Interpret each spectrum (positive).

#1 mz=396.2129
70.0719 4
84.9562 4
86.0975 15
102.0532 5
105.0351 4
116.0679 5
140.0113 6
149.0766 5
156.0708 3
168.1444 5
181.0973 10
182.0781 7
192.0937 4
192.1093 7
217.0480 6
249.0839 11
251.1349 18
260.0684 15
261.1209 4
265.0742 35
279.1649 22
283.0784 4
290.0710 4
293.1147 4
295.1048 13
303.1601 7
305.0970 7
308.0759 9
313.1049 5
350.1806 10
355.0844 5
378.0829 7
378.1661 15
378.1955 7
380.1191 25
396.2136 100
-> Ion formula probably C19H30N3O6+. This scan alone may not settle the call. Retention time: 534 s.

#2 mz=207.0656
50.0188 3
52.0351 3
55.0193 2
65.0416 6
67.0556 3
77.0399 7 C6H5+ (loss of C5H6O4)
80.0304 3
91.0531 5
93.0343 4
95.0125 5 C5H3O2+ (loss of C6H8O2)
103.0529 4
108.0201 13 C6H4O2+•
118.0445 3
119.0482 3
122.0854 2
123.0440 17 C7H7O2+ (loss of C4H4O2)
133.0221 2
137.0574 2
139.0056 6
146.0343 4
147.0432 5
149.0656 7
151.0392 100 C8H7O3+ (loss of C3H4O)
151.0726 3
161.0594 6 C10H9O2+ (loss of CH2O2)
179.0699 12 C10H11O3+ (loss of CO)
189.0139 5
191.0052 2
207.0640 20 C11H11O4+ (precursor)
-> [M+H-H2O]+ of C11H12O5; a weak lead is 4-(4-hydroxy-3-methoxyphenyl)-4-oxobutanoic acid, COc1cc(C(=O)CCC(=O)O)ccc1O or something close to it. Retention time: 533 s.
Chance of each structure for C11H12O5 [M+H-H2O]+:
- 4-(4-hydroxy-3-methoxyphenyl)-4-oxobutanoic acid, COc1cc(C(=O)CCC(=O)O)ccc1O (34%)
- not listed (66%)

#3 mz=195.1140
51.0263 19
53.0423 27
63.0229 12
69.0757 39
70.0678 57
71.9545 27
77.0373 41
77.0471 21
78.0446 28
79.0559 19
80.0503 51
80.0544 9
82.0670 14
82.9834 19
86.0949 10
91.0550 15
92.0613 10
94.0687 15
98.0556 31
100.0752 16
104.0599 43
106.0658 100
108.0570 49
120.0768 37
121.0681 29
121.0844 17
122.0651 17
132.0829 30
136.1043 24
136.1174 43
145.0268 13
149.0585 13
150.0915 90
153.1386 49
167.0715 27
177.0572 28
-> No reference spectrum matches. No confident formula. By mass alone: 106.0658 C7H8N+, 91.0550 C7H7+, 80.0503 C5H6N+, 63.0229 C5H3+. Retention time: 533 s.

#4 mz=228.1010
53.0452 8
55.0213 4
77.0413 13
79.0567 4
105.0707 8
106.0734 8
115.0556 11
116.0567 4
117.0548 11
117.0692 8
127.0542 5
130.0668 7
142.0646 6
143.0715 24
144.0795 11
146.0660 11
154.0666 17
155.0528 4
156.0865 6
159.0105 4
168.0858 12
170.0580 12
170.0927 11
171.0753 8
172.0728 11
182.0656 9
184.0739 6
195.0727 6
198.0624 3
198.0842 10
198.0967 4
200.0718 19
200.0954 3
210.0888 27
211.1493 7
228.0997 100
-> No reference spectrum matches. No confident formula. By mass alone: 127.0542 C10H7+, 115.0556 C9H7+, 105.0707 C8H9+. Retention time: 541 s.

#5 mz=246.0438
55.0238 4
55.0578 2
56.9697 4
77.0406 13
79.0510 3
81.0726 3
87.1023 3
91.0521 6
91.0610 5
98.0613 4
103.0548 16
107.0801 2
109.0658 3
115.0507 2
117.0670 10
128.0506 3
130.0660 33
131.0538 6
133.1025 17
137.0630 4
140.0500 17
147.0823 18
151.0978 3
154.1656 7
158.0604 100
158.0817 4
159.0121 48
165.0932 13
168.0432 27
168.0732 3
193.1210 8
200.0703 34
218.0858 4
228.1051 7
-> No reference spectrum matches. No confident formula. By mass alone: 130.0660 C9H8N+, 103.0548 C8H7+. Retention time: 537 s.

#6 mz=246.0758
56.9689 9
70.0660 5
77.0413 14
86.0599 4
91.0549 7 C7H7+ (loss of C6H5NO4)
93.0664 4
102.0479 4
103.0544 28 C8H7+ (loss of C5H5NO4)
105.0705 8 C8H9+ (loss of C5H3NO4)
107.0825 4
117.0685 2
118.0431 5
119.0887 4
123.0811 3
128.0620 3
130.0630 39
131.0477 11
132.0525 4
133.0975 12
137.0623 5
140.0488 20 C10H6N+ (loss of C3H6O4)
147.0812 16 C10H11O+ (loss of C3HNO3)
150.0919 6
156.9955 7
158.0604 100 C10H8NO+ (loss of C3H4O3)
159.0109 64
162.1241 3
165.0896 18
168.0422 18 C8H8O4+•
177.0219 13
193.1213 3
200.0719 18 C12H10NO2+ (loss of CH2O2)
218.0830 7 C12H12NO3+ (loss of CO)
228.0621 6
228.1012 3
246.0722 23
-> Likely formula C13H11NO4 ([M+H]+, ion C13H12NO4+). Retention time: 538 s.

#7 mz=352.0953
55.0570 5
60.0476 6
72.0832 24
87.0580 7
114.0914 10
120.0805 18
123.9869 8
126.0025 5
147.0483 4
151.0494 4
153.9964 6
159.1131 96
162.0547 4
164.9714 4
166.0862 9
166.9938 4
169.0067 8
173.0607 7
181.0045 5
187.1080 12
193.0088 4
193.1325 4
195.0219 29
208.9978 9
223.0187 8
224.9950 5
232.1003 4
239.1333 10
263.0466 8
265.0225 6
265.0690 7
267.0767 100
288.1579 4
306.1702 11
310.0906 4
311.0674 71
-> Reads as iron adduct ion (FeC16H24O5+). Retention time: 536 s.

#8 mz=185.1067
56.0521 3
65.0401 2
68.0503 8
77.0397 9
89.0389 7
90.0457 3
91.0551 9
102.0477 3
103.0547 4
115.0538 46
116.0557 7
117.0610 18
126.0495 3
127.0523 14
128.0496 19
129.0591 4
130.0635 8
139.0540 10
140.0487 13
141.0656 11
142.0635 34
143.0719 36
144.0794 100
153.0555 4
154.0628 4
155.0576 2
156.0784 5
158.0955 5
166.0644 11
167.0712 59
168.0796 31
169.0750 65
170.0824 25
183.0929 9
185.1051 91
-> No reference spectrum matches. No confident formula. Neutral losses: C2H7N to 140.0487. By mass alone: 170.0824 C8H12NO3+, 128.0496 C9H6N+, 91.0551 C7H7+, 89.0389 C7H5+, 77.0397 C6H5+, 68.0503 C4H6N+. Retention time: 540 s.

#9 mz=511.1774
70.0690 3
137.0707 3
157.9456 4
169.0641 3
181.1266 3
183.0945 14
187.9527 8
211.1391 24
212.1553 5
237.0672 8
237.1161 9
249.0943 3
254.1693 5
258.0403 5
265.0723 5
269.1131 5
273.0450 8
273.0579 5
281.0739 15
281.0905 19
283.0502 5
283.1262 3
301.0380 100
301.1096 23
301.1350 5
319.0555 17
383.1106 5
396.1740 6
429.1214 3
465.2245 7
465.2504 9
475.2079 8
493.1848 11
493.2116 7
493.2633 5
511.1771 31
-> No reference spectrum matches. Formula candidates: C24H32KN4O4S+ 0.72. The first would be C24H32N4O4S as [M+K]+. Under C24H32KN4O4S+: main product ions: 319.0555 C18H16KOS+, 281.0905 C11H18KN2O4+, 269.1131 C16H17N2S+, 254.1693 C13H24N3S+, 183.0945 C9H15N2S+. Retention time: 540 s.

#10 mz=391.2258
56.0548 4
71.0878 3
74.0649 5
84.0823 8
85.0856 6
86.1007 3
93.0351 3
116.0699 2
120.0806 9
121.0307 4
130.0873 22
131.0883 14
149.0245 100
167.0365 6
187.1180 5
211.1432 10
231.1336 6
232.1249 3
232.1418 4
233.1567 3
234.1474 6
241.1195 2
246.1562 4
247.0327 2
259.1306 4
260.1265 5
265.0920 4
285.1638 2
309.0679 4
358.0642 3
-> Likely formula C17H31N3O7 ([M+H]+, ion C17H32N3O7+). The selected precursor is its M+1 isotope peak. Retention time: 538 s.

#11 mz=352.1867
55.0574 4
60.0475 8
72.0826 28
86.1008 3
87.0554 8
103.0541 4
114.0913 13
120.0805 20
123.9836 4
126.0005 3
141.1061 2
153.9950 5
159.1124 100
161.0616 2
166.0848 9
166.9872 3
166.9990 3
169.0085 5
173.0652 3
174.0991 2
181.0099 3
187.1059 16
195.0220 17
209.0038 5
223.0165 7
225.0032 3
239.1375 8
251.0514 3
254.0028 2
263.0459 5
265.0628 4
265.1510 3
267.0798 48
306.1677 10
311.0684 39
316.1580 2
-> Likely formula C17H25N3O5 ([M+H]+, ion C17H26N3O5+). Retention time: 535 s.

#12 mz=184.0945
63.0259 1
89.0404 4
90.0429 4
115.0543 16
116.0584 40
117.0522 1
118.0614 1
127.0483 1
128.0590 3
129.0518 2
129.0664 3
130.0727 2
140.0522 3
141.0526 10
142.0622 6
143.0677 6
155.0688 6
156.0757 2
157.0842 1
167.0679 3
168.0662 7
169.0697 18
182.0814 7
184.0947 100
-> Ion formula probably C12H11N2+. The selected precursor is its M+1 isotope peak. Retention time: 539 s.

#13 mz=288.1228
77.0394 16 C6H5+
79.0554 23 C6H7+
94.0660 4
103.0543 52 C8H7+ (loss of C8H11NO4)
105.0686 3
107.0505 16 C7H7O+ (loss of C9H11NO3)
122.0591 45
129.0691 2
131.0497 20 C9H7O+ (loss of C7H11NO3)
137.0566 3
141.0694 2
167.0722 9
168.0772 5
175.0399 3
179.0774 5
180.0761 6
181.0967 3
184.1096 3
193.0849 3
195.0649 2
196.1118 6 C14H14N+ (loss of C2H4O4)
206.0926 9
207.1038 7
208.1116 12 C15H14N+ (loss of CH4O4)
209.0680 3
209.0896 3
210.0930 3
224.1033 23 C12H16O4+•
226.0872 3
226.1261 3
230.0801 3
242.1162 8
252.0984 16
253.1100 10 C16H15NO2+•
270.1087 100
288.1208 27 C16H18NO4+ (precursor)
-> Likely formula C16H17NO4 ([M+H]+, ion C16H18NO4+). Retention time: 535 s.

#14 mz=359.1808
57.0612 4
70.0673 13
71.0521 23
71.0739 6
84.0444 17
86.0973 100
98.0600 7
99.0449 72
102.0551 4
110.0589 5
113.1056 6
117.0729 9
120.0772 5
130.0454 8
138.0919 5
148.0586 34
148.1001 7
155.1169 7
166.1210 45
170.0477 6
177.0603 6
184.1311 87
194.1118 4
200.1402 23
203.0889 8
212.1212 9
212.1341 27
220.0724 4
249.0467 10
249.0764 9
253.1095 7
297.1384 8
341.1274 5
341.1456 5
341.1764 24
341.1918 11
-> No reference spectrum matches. No confident formula. By mass alone: 99.0449 C5H7O2+, 86.0973 C5H12N+, 84.0444 C4H6NO+. Retention time: 535 s.

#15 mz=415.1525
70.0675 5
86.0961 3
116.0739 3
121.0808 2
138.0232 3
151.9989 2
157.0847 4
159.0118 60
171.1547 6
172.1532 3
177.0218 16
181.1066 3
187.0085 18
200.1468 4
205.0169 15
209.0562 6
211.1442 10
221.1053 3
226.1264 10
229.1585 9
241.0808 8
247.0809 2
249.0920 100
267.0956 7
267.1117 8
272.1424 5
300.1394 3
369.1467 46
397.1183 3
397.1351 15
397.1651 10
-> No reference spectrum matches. Formula candidates: C18H27N2O7S+ 0.47. Neutral losses: CH2O2 to 369.1467. Retention time: 539 s.

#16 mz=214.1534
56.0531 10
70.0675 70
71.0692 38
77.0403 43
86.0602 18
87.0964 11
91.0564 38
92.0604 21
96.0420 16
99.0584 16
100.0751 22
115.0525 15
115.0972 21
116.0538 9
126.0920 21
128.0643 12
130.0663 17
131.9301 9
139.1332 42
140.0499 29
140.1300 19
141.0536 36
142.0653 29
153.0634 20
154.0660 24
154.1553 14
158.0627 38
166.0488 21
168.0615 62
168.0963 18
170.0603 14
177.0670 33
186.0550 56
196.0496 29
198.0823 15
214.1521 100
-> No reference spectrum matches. No confident formula. By mass alone: 86.0602 C4H8NO+. Retention time: 536 s.

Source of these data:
Source given for the study: vinegar
Instrument: Agilent 5977B,  TripleTOF5600
Material: commercial vinegar
Data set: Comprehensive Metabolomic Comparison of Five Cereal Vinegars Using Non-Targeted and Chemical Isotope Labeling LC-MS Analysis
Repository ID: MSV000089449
